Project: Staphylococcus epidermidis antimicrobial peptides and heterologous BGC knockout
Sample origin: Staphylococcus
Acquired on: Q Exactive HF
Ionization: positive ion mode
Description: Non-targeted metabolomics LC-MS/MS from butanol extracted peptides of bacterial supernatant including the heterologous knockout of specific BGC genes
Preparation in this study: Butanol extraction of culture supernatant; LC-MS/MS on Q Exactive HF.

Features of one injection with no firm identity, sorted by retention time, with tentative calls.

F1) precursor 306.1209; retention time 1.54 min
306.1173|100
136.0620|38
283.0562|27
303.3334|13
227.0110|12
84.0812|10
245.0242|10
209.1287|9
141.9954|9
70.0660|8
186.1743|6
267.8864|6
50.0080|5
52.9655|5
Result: Low-mass fragments fit 136.0620 C5H6N5+, 84.0812 C5H10N+. Commonly read as 136.0620 (protonated adenine), 84.0812 (lysine or pipecolate immonium), though other structures fit. No formula scored well. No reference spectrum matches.

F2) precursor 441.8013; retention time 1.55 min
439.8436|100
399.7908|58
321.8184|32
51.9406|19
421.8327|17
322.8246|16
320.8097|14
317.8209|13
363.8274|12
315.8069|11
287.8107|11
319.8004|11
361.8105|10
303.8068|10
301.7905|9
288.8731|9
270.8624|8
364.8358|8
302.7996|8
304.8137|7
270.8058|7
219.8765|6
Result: Reads as inorganic or metal-containing ion.

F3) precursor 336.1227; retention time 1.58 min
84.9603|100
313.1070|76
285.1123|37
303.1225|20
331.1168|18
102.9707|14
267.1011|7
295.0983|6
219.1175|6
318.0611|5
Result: Probably not a sample metabolite as such: calcium adduct ion, CaC14H22N3O4+.
